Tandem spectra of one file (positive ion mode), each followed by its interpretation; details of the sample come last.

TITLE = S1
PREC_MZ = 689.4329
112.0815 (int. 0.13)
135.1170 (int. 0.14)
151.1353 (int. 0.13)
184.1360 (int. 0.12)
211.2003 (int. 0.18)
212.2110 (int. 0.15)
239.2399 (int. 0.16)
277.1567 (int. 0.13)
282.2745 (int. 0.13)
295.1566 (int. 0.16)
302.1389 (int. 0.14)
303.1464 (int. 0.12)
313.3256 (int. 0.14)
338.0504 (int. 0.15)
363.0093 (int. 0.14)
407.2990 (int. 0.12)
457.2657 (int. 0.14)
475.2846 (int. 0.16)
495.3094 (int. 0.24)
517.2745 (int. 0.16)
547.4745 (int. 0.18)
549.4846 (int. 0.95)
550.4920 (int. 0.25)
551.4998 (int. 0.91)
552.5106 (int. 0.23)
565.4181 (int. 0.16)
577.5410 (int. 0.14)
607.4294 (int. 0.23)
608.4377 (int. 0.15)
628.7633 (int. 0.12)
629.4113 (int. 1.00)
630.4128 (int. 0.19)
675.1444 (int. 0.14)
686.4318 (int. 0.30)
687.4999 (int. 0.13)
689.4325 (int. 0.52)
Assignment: Ion formula probably C34H57N8O7+. The call may need more than this one scan. Retention time: 521 s.

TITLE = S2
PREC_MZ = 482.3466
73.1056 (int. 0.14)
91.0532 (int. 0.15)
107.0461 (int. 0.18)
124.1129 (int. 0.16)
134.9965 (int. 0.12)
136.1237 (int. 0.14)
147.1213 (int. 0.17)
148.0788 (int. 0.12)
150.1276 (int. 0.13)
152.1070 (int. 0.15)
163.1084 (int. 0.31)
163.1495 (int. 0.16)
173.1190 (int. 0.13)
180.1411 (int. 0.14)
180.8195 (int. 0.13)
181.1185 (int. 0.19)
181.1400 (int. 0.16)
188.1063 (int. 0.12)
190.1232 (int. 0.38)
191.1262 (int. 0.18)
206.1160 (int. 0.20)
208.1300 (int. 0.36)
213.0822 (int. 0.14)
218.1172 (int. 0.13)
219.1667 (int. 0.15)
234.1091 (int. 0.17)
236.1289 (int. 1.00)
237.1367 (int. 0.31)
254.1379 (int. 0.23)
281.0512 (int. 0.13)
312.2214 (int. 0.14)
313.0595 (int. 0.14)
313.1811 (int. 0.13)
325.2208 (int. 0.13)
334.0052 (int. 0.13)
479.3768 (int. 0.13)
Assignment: Small ions: 150.1276 C10H16N+, 124.1129 C8H14N+. No confident formula. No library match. Retention time: 527 s.

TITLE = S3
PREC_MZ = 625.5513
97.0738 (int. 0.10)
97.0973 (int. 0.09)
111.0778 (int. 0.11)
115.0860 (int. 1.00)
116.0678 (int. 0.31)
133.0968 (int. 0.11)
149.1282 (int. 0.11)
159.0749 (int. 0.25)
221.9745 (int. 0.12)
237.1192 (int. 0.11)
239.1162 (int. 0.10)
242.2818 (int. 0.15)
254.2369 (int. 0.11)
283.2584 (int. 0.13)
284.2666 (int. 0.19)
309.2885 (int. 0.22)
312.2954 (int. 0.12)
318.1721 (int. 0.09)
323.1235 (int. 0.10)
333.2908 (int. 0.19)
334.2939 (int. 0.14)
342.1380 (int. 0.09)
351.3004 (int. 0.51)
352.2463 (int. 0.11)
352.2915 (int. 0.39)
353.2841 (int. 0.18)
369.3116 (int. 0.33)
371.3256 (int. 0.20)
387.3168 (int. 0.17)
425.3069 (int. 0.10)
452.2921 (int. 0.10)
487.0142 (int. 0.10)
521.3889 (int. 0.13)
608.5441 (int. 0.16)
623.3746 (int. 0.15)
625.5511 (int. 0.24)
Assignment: Ion formula probably C37H73N2O5+. Likely class: Carboxylic acids and derivatives. Retention time: 532 s.
Candidates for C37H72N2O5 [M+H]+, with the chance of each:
  CCCCCCCCCCCCCCCC(=O)OC(CCCCCCCCCCCCC)CC(=O)NC(CCCN)C(=O)O: 0.15
  CCCCCCCCCCCCCCCC(=O)OC(CCCCCCCC)CCCCCCC(=O)NC(CCCN)C(=O)O: 0.12
  CCCCCCCCCCCCCCCC(=O)OC(CCCCCCCCCCCCCC)C(=O)NC(CCCN)C(=O)O: 0.03
  none of these: 0.70
Peaks:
  115.0860 C5H11N2O+
  133.0968 C5H13N2O2+
  149.1282 C6H17N2O2+
  159.0749 C6H11N2O3+
  242.2818 C16H36N+
  309.2885 C19H37N2O+
  333.2908 C21H37N2O+
  334.2939 C18H40NO4+
  351.3004 C21H39N2O2+
  369.3116 C21H41N2O3+
  371.3256 C21H43N2O3+
  625.5511 C37H73N2O5+ precursor

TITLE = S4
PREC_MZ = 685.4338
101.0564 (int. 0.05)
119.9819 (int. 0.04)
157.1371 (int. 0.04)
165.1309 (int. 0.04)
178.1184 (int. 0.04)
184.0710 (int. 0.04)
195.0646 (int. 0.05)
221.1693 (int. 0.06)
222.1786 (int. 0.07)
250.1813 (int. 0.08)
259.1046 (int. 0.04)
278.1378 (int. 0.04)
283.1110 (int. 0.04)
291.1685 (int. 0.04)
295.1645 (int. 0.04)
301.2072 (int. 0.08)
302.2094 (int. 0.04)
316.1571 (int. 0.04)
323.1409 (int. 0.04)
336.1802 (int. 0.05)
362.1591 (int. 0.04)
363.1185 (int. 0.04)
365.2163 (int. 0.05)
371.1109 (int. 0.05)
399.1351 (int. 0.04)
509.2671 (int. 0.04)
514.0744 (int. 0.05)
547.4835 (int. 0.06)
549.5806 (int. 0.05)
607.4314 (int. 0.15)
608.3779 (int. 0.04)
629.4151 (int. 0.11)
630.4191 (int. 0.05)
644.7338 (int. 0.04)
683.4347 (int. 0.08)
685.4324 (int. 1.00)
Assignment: Ion formula probably C42H63NaO4P+. This ion alone may not settle the call. Retention time: 537 s.

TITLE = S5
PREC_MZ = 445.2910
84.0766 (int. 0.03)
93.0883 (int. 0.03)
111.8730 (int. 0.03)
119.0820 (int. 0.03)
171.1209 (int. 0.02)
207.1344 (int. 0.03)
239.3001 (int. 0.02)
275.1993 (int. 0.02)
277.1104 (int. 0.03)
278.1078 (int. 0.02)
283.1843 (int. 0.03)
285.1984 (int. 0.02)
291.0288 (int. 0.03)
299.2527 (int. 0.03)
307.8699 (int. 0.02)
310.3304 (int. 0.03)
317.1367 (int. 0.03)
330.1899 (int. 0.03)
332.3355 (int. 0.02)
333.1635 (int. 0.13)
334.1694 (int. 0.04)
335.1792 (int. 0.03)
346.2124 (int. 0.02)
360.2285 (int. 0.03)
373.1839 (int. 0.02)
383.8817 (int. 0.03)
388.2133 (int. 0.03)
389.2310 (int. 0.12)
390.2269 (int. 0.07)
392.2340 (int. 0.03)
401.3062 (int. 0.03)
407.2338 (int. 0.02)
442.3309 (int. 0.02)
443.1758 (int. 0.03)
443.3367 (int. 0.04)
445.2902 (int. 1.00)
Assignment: Ion formula probably C25H42NaO5+. This ion alone may not settle the call. Retention time: 538 s.

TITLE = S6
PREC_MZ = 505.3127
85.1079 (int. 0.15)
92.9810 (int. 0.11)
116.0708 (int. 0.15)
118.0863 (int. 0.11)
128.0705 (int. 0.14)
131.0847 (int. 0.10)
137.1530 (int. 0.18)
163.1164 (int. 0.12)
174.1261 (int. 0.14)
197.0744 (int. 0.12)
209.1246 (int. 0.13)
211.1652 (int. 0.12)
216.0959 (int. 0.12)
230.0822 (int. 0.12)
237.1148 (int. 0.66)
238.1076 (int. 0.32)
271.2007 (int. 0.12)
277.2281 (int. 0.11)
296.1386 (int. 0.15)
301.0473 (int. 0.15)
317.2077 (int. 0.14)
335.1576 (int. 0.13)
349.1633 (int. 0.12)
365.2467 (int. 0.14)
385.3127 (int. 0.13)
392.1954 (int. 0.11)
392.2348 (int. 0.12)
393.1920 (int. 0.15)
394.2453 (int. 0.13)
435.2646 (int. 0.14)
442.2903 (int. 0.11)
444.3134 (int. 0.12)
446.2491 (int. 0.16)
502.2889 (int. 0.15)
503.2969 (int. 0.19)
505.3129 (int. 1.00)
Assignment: Small ions: 118.0863 C5H12NO2+, 116.0708 C5H10NO2+. No confident formula. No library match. Retention time: 539 s.

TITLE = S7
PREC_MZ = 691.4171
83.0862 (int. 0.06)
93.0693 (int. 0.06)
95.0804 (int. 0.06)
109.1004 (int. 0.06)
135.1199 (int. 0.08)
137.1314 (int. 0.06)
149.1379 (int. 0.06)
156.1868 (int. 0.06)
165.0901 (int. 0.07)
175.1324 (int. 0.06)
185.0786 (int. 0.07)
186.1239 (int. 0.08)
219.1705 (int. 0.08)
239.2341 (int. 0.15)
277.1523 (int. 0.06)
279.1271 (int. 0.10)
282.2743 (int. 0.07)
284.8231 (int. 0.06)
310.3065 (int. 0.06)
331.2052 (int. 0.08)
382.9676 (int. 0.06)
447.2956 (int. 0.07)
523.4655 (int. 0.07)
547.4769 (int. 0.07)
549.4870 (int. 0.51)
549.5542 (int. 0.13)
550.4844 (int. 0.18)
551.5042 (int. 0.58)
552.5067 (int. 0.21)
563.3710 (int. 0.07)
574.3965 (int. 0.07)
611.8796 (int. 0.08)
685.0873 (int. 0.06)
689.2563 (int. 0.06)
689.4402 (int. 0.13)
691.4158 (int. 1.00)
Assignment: Ion formula probably C40H60NaO8+. This ion alone may not settle the call. Some main peaks are unassigned, so the spectrum may be mixed. Retention time: 559 s.

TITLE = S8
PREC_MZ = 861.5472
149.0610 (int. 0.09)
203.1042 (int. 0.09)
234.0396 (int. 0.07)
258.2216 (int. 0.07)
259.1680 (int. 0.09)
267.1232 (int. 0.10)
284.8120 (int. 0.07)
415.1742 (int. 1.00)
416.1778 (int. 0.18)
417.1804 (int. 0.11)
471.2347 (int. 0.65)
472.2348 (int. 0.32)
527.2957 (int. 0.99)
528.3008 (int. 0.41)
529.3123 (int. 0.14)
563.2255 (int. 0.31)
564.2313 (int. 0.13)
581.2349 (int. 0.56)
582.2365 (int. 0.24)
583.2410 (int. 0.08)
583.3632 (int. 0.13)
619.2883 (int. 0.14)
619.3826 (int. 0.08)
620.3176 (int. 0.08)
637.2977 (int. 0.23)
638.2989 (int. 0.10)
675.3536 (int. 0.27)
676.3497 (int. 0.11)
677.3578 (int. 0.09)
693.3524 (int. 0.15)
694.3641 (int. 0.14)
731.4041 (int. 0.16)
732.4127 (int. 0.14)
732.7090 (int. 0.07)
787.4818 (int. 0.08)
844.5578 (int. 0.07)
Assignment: Ion formula probably C45H82O13P+. This ion alone may not settle the call. Retention time: 569 s.
Peaks:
  259.1680 C17H23O2+
  267.1232 C14H19O5+
  527.2957 C24H48O10P+
  529.3123 C24H50O10P+
  563.2255 C25H40O12P+
  581.2349 C25H42O13P+
  619.2883 C29H48O12P+
  619.3826 C28H60O12P+
  637.2977 C29H50O13P+
  675.3536 C33H56O12P+

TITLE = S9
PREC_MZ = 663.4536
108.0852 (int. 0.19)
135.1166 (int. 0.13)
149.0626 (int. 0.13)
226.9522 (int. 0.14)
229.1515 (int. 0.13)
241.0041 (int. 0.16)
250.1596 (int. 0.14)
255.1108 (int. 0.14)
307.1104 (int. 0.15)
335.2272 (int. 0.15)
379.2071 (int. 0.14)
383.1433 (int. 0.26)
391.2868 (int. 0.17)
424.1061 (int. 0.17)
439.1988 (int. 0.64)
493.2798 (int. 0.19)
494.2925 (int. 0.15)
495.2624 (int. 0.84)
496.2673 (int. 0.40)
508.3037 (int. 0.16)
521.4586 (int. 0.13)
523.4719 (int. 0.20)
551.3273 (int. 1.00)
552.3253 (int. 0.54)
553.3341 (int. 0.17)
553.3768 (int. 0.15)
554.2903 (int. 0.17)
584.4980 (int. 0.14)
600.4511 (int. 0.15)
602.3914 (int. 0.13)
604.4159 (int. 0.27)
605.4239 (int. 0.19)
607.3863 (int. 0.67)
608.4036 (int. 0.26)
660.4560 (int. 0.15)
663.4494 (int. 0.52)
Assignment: Ion C42H64O4P+, likely [M+H]+ of C42H63O4P; structure open. Retention time: 575 s.

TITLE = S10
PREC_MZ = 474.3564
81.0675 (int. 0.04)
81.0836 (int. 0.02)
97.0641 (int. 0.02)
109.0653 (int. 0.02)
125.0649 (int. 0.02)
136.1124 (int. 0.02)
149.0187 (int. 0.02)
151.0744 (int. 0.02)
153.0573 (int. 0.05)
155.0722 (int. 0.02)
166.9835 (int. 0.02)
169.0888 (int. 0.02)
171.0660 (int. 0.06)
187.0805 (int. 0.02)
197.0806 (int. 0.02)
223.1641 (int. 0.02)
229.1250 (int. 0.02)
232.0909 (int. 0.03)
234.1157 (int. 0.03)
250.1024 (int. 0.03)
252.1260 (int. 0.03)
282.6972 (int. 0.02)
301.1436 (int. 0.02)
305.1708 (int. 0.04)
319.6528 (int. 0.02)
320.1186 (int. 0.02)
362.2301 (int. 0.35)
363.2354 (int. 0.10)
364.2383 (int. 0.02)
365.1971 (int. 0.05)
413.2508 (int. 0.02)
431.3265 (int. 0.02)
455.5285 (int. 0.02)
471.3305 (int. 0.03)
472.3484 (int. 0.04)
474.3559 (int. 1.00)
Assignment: Ion formula probably C29H48NO4+. Retention time: 586 s.
Peaks:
  97.0641 C6H9O+
  109.0653 C7H9O+
  136.1124 C9H14N+
  151.0744 C9H11O2+
  171.0660 C8H11O4+
  197.0806 C10H13O4+
  362.2301 C21H32NO4+
  474.3559 C29H48NO4+ precursor

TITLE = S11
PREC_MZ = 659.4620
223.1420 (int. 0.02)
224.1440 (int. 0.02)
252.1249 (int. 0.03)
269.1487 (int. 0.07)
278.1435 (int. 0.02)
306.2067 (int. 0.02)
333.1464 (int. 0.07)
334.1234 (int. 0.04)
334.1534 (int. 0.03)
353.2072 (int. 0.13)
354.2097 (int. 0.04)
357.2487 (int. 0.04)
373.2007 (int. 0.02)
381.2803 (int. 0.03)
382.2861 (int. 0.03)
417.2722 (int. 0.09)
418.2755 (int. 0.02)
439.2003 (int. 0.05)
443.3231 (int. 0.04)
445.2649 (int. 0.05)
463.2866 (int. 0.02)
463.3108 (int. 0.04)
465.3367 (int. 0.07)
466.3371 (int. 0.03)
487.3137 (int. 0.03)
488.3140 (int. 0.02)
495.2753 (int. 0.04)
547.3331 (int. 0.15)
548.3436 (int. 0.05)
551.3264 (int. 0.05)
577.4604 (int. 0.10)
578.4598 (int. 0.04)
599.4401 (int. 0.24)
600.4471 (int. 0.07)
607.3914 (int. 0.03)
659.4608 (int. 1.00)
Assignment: Ion C36H64N2NaO7+, likely [M+Na]+ of C36H64N2O7; structure open. This scan alone may not settle the call. Retention time: 586 s.
Peaks:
  224.1440 C16H18N+
  306.2067 C18H28NO3+
  357.2487 C20H34N2NaO2+
  381.2803 C19H41O7+
  445.2649 C23H38N2NaO5+
  463.3108 C24H44N2NaO5+
  487.3137 C26H44N2NaO5+
  547.3331 C28H48N2NaO7+
  577.4604 C34H61N2O5+
  659.4608 C36H64N2NaO7+ precursor

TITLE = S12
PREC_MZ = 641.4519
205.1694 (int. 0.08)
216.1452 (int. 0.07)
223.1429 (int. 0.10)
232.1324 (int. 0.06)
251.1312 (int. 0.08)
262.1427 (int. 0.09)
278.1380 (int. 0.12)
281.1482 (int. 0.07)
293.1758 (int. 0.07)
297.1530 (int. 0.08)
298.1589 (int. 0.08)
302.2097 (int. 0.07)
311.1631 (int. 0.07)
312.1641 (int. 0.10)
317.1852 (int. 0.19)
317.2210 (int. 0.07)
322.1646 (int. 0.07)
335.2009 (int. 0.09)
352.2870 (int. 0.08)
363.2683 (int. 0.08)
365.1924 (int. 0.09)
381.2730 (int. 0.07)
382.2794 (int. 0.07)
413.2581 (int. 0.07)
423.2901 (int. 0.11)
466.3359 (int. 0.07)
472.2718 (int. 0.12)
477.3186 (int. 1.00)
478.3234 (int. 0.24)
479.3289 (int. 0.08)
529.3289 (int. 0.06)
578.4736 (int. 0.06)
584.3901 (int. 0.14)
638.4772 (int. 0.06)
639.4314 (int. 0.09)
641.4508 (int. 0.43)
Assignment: Candidate ion formulas, none certain: C38H61N2O6+, score 0.14. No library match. Retention time: 586 s.

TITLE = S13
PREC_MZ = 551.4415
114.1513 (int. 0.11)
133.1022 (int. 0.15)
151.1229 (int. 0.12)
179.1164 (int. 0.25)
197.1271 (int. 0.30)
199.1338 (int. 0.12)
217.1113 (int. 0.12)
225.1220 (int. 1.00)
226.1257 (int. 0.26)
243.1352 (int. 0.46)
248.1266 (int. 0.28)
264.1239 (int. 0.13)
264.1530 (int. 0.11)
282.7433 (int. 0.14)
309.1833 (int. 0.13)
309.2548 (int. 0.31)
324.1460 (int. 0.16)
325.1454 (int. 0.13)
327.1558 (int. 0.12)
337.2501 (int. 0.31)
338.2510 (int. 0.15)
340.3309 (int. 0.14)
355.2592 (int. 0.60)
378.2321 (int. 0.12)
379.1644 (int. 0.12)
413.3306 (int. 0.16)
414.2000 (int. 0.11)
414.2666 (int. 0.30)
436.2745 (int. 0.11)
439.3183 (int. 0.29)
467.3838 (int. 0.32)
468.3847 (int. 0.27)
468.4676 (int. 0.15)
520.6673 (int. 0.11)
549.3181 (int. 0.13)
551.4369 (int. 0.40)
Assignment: Small ions: 151.1229 C9H15N2+. Candidate ion formulas, none certain: C32H59N2O5+, score 0.34. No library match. Retention time: 596 s.

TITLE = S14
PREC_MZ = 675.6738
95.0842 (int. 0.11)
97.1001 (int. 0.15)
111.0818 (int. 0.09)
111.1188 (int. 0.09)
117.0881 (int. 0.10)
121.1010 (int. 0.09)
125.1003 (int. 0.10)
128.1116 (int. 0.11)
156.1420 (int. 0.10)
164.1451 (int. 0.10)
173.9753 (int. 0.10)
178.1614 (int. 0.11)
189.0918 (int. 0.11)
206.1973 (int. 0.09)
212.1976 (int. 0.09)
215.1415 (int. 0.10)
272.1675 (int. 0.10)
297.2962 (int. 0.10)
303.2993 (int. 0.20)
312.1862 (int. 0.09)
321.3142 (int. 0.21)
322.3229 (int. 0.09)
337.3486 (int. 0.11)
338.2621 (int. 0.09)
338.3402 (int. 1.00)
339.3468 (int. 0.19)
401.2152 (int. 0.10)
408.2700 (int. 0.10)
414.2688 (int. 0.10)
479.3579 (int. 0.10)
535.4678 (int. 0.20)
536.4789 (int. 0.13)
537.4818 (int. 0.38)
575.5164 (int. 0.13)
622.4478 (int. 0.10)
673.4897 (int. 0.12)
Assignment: Possibly a dimer of the ion at 338.3402. Small ions: 121.1010 C9H13+, 97.1001 C7H13+. No confident formula. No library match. Retention time: 596 s.

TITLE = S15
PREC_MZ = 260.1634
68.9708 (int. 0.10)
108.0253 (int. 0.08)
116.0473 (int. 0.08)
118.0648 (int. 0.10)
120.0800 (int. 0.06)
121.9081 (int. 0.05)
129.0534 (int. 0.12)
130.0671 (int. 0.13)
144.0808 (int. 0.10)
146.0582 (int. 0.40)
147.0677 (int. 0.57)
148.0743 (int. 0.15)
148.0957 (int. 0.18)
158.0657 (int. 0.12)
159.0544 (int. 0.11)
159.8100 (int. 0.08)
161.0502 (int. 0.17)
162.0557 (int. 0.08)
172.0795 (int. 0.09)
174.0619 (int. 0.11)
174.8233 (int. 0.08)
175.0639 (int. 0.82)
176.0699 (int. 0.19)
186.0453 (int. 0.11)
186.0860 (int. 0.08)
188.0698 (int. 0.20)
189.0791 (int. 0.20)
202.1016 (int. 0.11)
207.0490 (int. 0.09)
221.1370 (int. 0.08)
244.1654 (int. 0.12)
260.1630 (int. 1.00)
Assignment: Ion formula C16H22NO2+; adduct and structure open. Retention time: 597 s.

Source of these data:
Study organism: Homo sapiens
Acquired on: maXis
Preparation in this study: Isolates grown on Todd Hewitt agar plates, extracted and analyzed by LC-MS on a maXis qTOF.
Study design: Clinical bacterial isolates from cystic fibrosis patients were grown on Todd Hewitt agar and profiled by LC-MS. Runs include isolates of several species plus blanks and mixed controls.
Medium: Todd Hewitt agar
Material: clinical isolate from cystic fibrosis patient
Title: CF Strains Todd Hewitt Agar
